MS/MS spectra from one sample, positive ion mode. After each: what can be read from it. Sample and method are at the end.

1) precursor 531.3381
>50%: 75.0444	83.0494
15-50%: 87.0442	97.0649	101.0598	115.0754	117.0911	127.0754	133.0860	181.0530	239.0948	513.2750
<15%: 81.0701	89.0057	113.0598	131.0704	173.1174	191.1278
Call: Ion formula probably C24H51O12+. Eluted at 5.2 min.
Peak formulas, by exact mass: 191.1278 C9H19O4+; 173.1174 C9H17O3+; 133.0860 C6H13O3+; 131.0704 C6H11O3+; 127.0754 C7H11O2+; 117.0911 C6H13O2+; 115.0754 C6H11O2+; 113.0598 C6H9O2+; 101.0598 C5H9O2+; 97.0649 C6H9O+; 87.0442 C4H7O2+; 83.0494 C5H7O+; 81.0701 C6H9+; 75.0444 C3H7O2+

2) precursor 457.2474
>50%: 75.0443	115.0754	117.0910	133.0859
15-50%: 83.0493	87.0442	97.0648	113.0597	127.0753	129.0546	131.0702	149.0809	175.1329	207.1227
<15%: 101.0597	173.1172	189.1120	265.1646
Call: Fragments with one fitting formula: 173.1172 C9H17O3+, 149.0809 C6H13O4+, 133.0859 C6H13O3+, 131.0702 C6H11O3+, 129.0546 C6H9O3+, 127.0753 C7H11O2+, 117.0910 C6H13O2+, 115.0754 C6H11O2+, 113.0597 C6H9O2+, 101.0597 C5H9O2+, 97.0648 C6H9O+, 87.0442 C4H7O2+, 83.0493 C5H7O+, 75.0443 C3H7O2+. Candidate ion formulas, none certain: C20H41O9S+ (score 0.15, explains 100%). Eluted at 5.1 min.

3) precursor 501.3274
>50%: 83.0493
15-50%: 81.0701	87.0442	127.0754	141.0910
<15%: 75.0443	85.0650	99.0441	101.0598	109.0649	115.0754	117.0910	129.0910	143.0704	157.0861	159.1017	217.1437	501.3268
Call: Ion formula probably C23H49O11+. Another ion of the same compound would help confirm this. Eluted at 5.3 min.
Peak formulas, by exact mass: 501.3268 C23H49O11+ precursor; 217.1437 C11H21O4+; 159.1017 C8H15O3+; 157.0861 C8H13O3+; 143.0704 C7H11O3+; 141.0910 C8H13O2+; 129.0910 C7H13O2+; 127.0754 C7H11O2+; 117.0910 C6H13O2+; 115.0754 C6H11O2+; 109.0649 C7H9O+; 101.0598 C5H9O2+; 99.0441 C5H7O2+; 87.0442 C4H7O2+; 85.0650 C5H9O+; 83.0493 C5H7O+; 81.0701 C6H9+; 75.0443 C3H7O2+

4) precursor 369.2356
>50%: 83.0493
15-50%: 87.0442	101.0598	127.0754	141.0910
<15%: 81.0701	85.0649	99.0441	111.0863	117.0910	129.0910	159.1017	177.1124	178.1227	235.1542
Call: Fragments with one fitting formula: 159.1017 C8H15O3+, 141.0910 C8H13O2+, 129.0910 C7H13O2+, 127.0754 C7H11O2+, 117.0910 C6H13O2+, 101.0598 C5H9O2+, 99.0441 C5H7O2+, 87.0442 C4H7O2+, 85.0649 C5H9O+, 83.0493 C5H7O+, 81.0701 C6H9+. Eluted at 4.9 min.

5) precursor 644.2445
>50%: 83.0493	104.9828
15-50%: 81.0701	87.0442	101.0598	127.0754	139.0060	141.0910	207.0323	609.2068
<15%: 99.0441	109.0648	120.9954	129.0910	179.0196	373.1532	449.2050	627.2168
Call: Losses from the precursor: NH3 to 627.2168, H2O + NH3 to 609.2068. Fragments with one fitting formula: 141.0910 C8H13O2+, 129.0910 C7H13O2+, 127.0754 C7H11O2+, 109.0648 C7H9O+, 101.0598 C5H9O2+, 99.0441 C5H7O2+, 87.0442 C4H7O2+, 83.0493 C5H7O+, 81.0701 C6H9+. Eluted at 5.1 min.

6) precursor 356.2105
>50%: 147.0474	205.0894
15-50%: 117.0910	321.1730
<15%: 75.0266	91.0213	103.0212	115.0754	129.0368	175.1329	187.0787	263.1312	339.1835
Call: Ion C15H34NO6S+, likely [M+NH4]+ of C15H30O6S; structure open. Eluted at 5.2 min.
Peak formulas, by exact mass: 339.1835 C15H31O6S+ loss of NH3; 321.1730 C15H29O5S+ loss of H2O + NH3; 263.1312 C12H23O4S+ loss of C3H11NO2; 187.0787 C9H15O2S+ loss of C6H19NO4; 175.1329 C9H19O3+ loss of C6H15NO3S; 147.0474 C6H11O2S+; 129.0368 C6H9OS+; 117.0910 C6H13O2+; 115.0754 C6H11O2+; 103.0212 C4H7OS+; 91.0213 C3H7OS+; 75.0266 C3H7S+

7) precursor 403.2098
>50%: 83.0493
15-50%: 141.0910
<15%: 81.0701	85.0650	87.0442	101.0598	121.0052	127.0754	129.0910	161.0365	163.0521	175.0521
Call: Ion formula probably C17H36ClO8+. Eluted at 5.2 min.
Chance of each structure for C17H35ClO8 [M+H]+: CC(O)COCC(COCC(C)O)(COCC(C)O)COCC(O)CCl (in silico) (0.10); other (0.90)
Peak formulas, by exact mass: 175.0521 C8H12ClO2+; 163.0521 C7H12ClO2+; 161.0365 C7H10ClO2+; 141.0910 C8H13O2+; 129.0910 C7H13O2+; 127.0754 C7H11O2+; 121.0052 C4H6ClO2+; 101.0598 C5H9O2+; 87.0442 C4H7O2+; 85.0650 C5H9O+; 83.0493 C5H7O+; 81.0701 C6H9+

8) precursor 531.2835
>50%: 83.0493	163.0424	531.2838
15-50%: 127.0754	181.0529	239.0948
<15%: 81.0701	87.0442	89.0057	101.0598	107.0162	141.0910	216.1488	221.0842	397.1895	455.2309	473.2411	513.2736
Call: Candidate ion formulas, none certain: C23H47O11S+ (score 0.53, explains 97%); C25H44N2O8P+ (score 0.47, explains 88%). Top candidate: [M+H]+ of C23H46O11S. Assuming C23H47O11S+: fragment formulas: 513.2736 C23H45O10S+, 473.2411 C20H41O10S+, 455.2309 C20H39O9S+, 397.1895 C17H33O8S+, 239.0948 C9H19O5S+, 221.0842 C9H17O4S+, 181.0529 C6H13O4S+, 163.0424 C6H11O3S+, 141.0910 C8H13O2+, 127.0754 C7H11O2+, 107.0162 C3H7O2S+, 101.0598 C5H9O2+, 89.0057 C3H5OS+, 87.0442 C4H7O2+, 83.0493 C5H7O+, 81.0701 C6H9+. Eluted at 4.8 min.

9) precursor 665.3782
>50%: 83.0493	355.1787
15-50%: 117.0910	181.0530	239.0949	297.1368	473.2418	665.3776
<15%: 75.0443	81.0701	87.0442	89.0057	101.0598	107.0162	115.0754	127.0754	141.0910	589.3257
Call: Fragments with one fitting formula: 141.0910 C8H13O2+, 127.0754 C7H11O2+, 117.0910 C6H13O2+, 115.0754 C6H11O2+, 101.0598 C5H9O2+, 87.0442 C4H7O2+, 83.0493 C5H7O+, 81.0701 C6H9+, 75.0443 C3H7O2+. Candidate ion formulas, none certain: C29H61O14S+ (score 0.12, explains 100%). Eluted at 5.2 min.

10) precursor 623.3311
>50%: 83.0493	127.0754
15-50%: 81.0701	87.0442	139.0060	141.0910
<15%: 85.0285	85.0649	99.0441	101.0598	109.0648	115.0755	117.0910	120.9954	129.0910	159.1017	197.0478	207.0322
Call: Fragments with one fitting formula: 159.1017 C8H15O3+, 141.0910 C8H13O2+, 129.0910 C7H13O2+, 127.0754 C7H11O2+, 117.0910 C6H13O2+, 109.0648 C7H9O+, 101.0598 C5H9O2+, 99.0441 C5H7O2+, 87.0442 C4H7O2+, 85.0649 C5H9O+, 85.0285 C4H5O2+, 83.0493 C5H7O+, 81.0701 C6H9+. Eluted at 5.3 min.

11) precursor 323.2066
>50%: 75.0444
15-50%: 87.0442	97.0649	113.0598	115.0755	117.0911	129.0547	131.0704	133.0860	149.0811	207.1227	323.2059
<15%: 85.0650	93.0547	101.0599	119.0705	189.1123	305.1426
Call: Ion formula probably C15H31O7+. Eluted at 4.8 min.
Peak formulas, by exact mass: 323.2059 C15H31O7+ precursor; 207.1227 C9H19O5+ loss of C6H12O2; 189.1123 C9H17O4+ loss of C6H14O3; 149.0811 C6H13O4+ loss of C9H18O3; 133.0860 C6H13O3+ loss of C9H18O4; 131.0704 C6H11O3+ loss of C9H20O4; 129.0547 C6H9O3+ loss of C9H22O4; 119.0705 C5H11O3+; 117.0911 C6H13O2+; 115.0755 C6H11O2+; 113.0598 C6H9O2+; 101.0599 C5H9O2+; 97.0649 C6H9O+; 93.0547 C3H9O3+; 87.0442 C4H7O2+; 85.0650 C5H9O+; 75.0444 C3H7O2+

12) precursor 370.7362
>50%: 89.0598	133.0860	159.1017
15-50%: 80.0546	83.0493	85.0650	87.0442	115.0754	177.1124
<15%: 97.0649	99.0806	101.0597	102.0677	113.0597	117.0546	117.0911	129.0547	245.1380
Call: Fragments with one fitting formula: 159.1017 C8H15O3+, 133.0860 C6H13O3+, 129.0547 C6H9O3+, 117.0911 C6H13O2+, 117.0546 C5H9O3+, 115.0754 C6H11O2+, 113.0597 C6H9O2+, 101.0597 C5H9O2+, 99.0806 C6H11O+, 97.0649 C6H9O+, 89.0598 C4H9O2+, 87.0442 C4H7O2+, 85.0650 C5H9O+, 83.0493 C5H7O+. Eluted at 5.0 min.

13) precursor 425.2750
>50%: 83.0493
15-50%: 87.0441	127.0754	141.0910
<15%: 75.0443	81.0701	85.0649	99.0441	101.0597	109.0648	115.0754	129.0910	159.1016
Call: Ion formula probably C20H41O9+. Eluted at 5.3 min.
Peak formulas, by exact mass: 159.1016 C8H15O3+; 141.0910 C8H13O2+; 129.0910 C7H13O2+; 127.0754 C7H11O2+; 115.0754 C6H11O2+; 109.0648 C7H9O+; 101.0597 C5H9O2+; 99.0441 C5H7O2+; 87.0441 C4H7O2+; 85.0649 C5H9O+; 83.0493 C5H7O+; 81.0701 C6H9+; 75.0443 C3H7O2+

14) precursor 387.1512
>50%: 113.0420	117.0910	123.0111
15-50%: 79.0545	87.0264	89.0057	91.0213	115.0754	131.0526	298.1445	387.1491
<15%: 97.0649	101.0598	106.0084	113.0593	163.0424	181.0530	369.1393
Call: Losses from the precursor: H2O to 369.1393. Fragments with one fitting formula: 117.0910 C6H13O2+, 115.0754 C6H11O2+, 113.0593 C6H9O2+, 101.0598 C5H9O2+, 97.0649 C6H9O+, 79.0545 C6H7+. Candidate ion formulas, none certain: C15H31O7S2+ (score 0.19, explains 100%). Eluted at 5.1 min.

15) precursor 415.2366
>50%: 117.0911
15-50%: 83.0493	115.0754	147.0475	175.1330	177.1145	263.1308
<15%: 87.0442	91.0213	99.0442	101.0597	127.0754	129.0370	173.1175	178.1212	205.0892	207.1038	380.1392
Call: Fragments with one fitting formula: 173.1175 C9H17O3+, 127.0754 C7H11O2+, 117.0911 C6H13O2+, 115.0754 C6H11O2+, 101.0597 C5H9O2+, 99.0442 C5H7O2+, 87.0442 C4H7O2+, 83.0493 C5H7O+. Eluted at 5.0 min.

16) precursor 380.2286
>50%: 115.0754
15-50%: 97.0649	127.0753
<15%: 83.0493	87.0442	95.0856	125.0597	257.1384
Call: Ion C17H34NO8+, likely [M+NH4]+ of C17H30O8; structure open. Eluted at 5.0 min.
Peak formulas, by exact mass: 127.0753 C7H11O2+; 125.0597 C7H9O2+; 115.0754 C6H11O2+; 97.0649 C6H9O+; 95.0856 C7H11+; 87.0442 C4H7O2+; 83.0493 C5H7O+

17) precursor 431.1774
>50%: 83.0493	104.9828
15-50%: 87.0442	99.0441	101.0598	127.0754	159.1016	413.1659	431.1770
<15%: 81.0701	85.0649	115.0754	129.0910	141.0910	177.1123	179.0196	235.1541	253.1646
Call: Losses from the precursor: H2O to 413.1659. Fragments with one fitting formula: 159.1016 C8H15O3+, 141.0910 C8H13O2+, 129.0910 C7H13O2+, 127.0754 C7H11O2+, 115.0754 C6H11O2+, 101.0598 C5H9O2+, 99.0441 C5H7O2+, 87.0442 C4H7O2+, 85.0649 C5H9O+, 83.0493 C5H7O+, 81.0701 C6H9+. Eluted at 5.1 min.

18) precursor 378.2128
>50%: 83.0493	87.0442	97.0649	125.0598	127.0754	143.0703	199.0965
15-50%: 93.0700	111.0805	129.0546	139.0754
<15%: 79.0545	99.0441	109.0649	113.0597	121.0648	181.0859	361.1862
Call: Tentatively C(OCC(COCC1CO1)(COCC1CO1)COCC1CO1)C1CO1 or a related isomer (C17H28O8, [M+NH4]+). Eluted at 5.1 min.
Chance of each structure for C17H28O8 [M+NH4]+: C(OCC(COCC1CO1)(COCC1CO1)COCC1CO1)C1CO1 (0.18); other (0.82)
Peak formulas, by exact mass: 361.1862 C17H29O8+ loss of NH3; 199.0965 C10H15O4+ loss of C7H17NO4; 181.0859 C10H13O3+ loss of C7H19NO5; 143.0703 C7H11O3+; 139.0754 C8H11O2+; 129.0546 C6H9O3+; 127.0754 C7H11O2+; 125.0598 C7H9O2+; 121.0648 C8H9O+; 113.0597 C6H9O2+; 111.0805 C7H11O+; 109.0649 C7H9O+; 99.0441 C5H7O2+; 97.0649 C6H9O+; 93.0700 C7H9+; 87.0442 C4H7O2+; 83.0493 C5H7O+; 79.0545 C6H7+

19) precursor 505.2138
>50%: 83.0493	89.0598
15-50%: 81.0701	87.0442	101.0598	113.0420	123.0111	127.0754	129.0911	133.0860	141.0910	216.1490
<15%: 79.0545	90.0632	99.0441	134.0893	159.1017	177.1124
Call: Fragments with one fitting formula: 159.1017 C8H15O3+, 141.0910 C8H13O2+, 133.0860 C6H13O3+, 129.0911 C7H13O2+, 127.0754 C7H11O2+, 101.0598 C5H9O2+, 99.0441 C5H7O2+, 89.0598 C4H9O2+, 87.0442 C4H7O2+, 83.0493 C5H7O+, 81.0701 C6H9+, 79.0545 C6H7+. Candidate ion formulas, none certain: C20H41O10S2+ (score 0.11, explains 88%). Eluted at 4.9 min.

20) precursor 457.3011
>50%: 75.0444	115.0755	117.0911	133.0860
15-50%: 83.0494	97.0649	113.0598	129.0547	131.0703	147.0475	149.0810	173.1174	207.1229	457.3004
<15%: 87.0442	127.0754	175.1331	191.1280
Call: Ion C21H45O10+, likely [M+H]+ of C21H44O10; structure open. Eluted at 5.3 min.
Peak formulas, by exact mass: 457.3004 C21H45O10+ precursor; 207.1229 C9H19O5+; 191.1280 C9H19O4+; 175.1331 C9H19O3+; 173.1174 C9H17O3+; 149.0810 C6H13O4+; 133.0860 C6H13O3+; 131.0703 C6H11O3+; 129.0547 C6H9O3+; 127.0754 C7H11O2+; 117.0911 C6H13O2+; 115.0755 C6H11O2+; 113.0598 C6H9O2+; 97.0649 C6H9O+; 87.0442 C4H7O2+; 83.0494 C5H7O+; 75.0444 C3H7O2+

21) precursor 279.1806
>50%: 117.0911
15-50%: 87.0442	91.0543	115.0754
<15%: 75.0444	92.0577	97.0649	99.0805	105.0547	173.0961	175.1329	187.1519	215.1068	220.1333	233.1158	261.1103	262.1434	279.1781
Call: Ion formula probably C13H27O6+. Eluted at 5.0 min.
Peak formulas, by exact mass: 279.1781 C13H27O6+ precursor; 175.1329 C9H19O3+ loss of C4H8O3; 117.0911 C6H13O2+ loss of C7H14O4; 115.0754 C6H11O2+ loss of C7H16O4; 105.0547 C4H9O3+ loss of C9H18O3; 99.0805 C6H11O+ loss of C7H16O5; 97.0649 C6H9O+ loss of C7H18O5; 91.0543 C7H7+ loss of C6H20O6; 87.0442 C4H7O2+ loss of C9H20O4; 75.0444 C3H7O2+

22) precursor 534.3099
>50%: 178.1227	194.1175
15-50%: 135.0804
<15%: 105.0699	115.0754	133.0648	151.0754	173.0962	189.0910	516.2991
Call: Losses from the precursor: H2O to 516.2991. Candidate ion formulas, none certain: C26H48NO8S+ (score 0.88, explains 98%); C28H45N3O5P+ (score 0.09, explains 97%). Top candidate: [M+H]+ of C26H47NO8S. Assuming C26H48NO8S+: main product ions: 516.2991 C26H46NO7S+, 194.1175 C11H16NO2+, 189.0910 C12H13O2+, 178.1227 C11H16NO+, 173.0962 C12H13O+, 151.0754 C9H11O2+, 135.0804 C9H11O+, 133.0648 C9H9O+, 115.0754 C6H11O2+, 105.0699 C8H9+. Eluted at 5.3 min.

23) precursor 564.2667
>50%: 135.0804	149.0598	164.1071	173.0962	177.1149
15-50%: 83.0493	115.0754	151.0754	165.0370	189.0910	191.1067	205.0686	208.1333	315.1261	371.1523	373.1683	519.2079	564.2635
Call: Losses from the precursor: C2H7N to 519.2079. Candidate ion formulas, none certain: C26H46NO8S2+ (score 0.79, explains 100%). Top candidate: [M+H]+ of C26H45NO8S2. Assuming C26H46NO8S2+: main product ions: 519.2079 C24H39O8S2+, 373.1683 C18H29O6S+, 371.1523 C18H27O6S+, 315.1261 C15H23O5S+, 208.1333 C12H18NO2+, 205.0686 C12H13OS+, 191.1067 C12H15O2+, 189.0910 C12H13O2+, 173.0962 C12H13O+, 165.0370 C9H9OS+, 164.1071 C10H14NO+, 151.0754 C9H11O2+, 149.0598 C9H9O2+, 135.0804 C9H11O+, 115.0754 C6H11O2+, 83.0493 C5H7O+. Eluted at 5.1 min.

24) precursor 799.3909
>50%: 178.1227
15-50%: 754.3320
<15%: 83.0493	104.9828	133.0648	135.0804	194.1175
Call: Losses from the precursor: C2H7N to 754.3320. Fragments with one fitting formula: 135.0804 C9H11O+, 83.0493 C5H7O+. Eluted at 5.0 min.

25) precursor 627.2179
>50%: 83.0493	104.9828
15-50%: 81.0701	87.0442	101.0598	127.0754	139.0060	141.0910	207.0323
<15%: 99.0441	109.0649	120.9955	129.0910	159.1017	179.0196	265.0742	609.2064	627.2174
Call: Fragments with one fitting formula: 159.1017 C8H15O3+, 141.0910 C8H13O2+, 129.0910 C7H13O2+, 127.0754 C7H11O2+, 109.0649 C7H9O+, 101.0598 C5H9O2+, 99.0441 C5H7O2+, 87.0442 C4H7O2+, 83.0493 C5H7O+, 81.0701 C6H9+. Eluted at 5.1 min.

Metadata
Source given for the study: environmental samples
Acquired on: Q Exactive
Preparation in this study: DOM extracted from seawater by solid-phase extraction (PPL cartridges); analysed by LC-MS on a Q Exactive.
Sample metadata: method: Q Exactive LC-MS; material: coral reef seawater dissolved organic matter; setting: coral reef; extract: solid-phase extraction (PPL)
Title: DOM - Curacao Coral Reef
